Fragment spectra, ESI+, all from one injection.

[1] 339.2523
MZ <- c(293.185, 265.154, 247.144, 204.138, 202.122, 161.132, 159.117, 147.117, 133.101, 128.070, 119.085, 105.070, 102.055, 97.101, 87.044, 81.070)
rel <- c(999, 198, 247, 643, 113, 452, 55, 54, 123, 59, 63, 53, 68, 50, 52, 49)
Composition C20H35O4+; not identified further. This scan alone may not settle the call. Much of the strong signal is not assigned to this ion. It comes off at 6.9 min.

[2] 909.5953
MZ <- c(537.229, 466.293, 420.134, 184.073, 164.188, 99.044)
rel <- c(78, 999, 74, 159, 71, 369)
ion <- c(NA, NA, NA, "C9H12O4+•", NA, "C5H7O2+")
Ion C44H93O14S2+, likely [2M+H]+ of C22H46O7S; structure open. This ion alone may not settle the call. Estimated probability 0.71. It comes off at 6.8 min.

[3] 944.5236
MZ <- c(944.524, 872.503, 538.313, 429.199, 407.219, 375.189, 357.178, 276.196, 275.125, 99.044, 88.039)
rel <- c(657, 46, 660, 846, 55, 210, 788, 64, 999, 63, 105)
By mass alone: 99.044 C5H7O2+, 88.039 C3H6NO2+. It comes off at 7.0 min.

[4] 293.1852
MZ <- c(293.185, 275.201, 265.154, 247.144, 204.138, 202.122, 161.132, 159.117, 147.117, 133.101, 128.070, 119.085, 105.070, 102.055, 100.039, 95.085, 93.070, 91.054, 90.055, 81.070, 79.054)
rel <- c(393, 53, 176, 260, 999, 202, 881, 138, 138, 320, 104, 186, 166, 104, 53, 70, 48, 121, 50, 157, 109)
ion <- c("precursor", NA, "C14H21N2O3+ (C2H4 lost)", "C14H19N2O2+ (C2H6O lost)", "C13H18NO+ (C3H7NO2 lost)", "C13H16NO+ (C3H9NO2 lost)", "C12H17+", "C12H15+", "C11H15+", "C10H13+", "C6H10NO2+", "C9H11+", "C8H9+", "C4H8NO2+", "C4H6NO2+", "C7H11+", "C7H9+", "C7H7+", "C3H8NO2+", "C6H9+", "C6H7+")
Best ion formula, uncertain: C16H25N2O3+. Estimated probability 0.56. It comes off at 7.1 min.

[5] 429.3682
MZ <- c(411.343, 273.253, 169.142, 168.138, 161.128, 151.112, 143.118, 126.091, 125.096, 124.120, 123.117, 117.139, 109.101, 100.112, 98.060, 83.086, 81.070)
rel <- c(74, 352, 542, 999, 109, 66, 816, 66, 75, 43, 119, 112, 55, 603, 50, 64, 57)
By mass alone: 168.138 C10H18NO+, 161.128 C7H17N2O2+, 151.112 C10H15O+, 143.118 C7H15N2O+, 126.091 C7H12NO+, 125.096 C8H13O+, 123.117 C9H15+, 117.139 C6H17N2+, 109.101 C8H13+, 100.112 C6H14N+, 98.060 C5H8NO+, 83.086 C6H11+, 81.070 C6H9+. Tentative formulas, best first: C24H49N2O4+, score 0.43. It comes off at 6.7 min.

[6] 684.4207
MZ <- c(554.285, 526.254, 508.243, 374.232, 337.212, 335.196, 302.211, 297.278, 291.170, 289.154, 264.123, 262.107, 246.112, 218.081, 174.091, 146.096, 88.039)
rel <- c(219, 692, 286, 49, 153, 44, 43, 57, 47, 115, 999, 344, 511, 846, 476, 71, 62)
By mass alone: 146.096 C10H12N+, 88.039 C3H6NO2+. It comes off at 6.8 min.

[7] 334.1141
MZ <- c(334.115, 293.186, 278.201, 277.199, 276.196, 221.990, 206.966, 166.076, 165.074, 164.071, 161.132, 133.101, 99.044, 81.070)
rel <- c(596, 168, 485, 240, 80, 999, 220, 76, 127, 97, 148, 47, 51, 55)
By mass alone: 99.044 C5H7O2+, 81.070 C6H9+. It comes off at 6.9 min.

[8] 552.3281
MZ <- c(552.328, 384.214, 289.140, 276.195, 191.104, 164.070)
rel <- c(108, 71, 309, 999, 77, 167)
ion <- c("precursor", "C21H31NNaO4+", "C15H22NaO4+", "C17H26NO2+", "C10H16NaO2+", "C9H10NO2+")
Best ion formula, uncertain: C31H47NNaO6+. This ion alone may not settle the call. Estimated probability 0.81. It comes off at 6.7 min.

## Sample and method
Organism or sample type: Homo sapiens
MS platform: Q Exactive
Sample: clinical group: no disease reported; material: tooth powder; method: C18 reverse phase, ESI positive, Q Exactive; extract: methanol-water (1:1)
Project: phase2 1000 teeth
Repository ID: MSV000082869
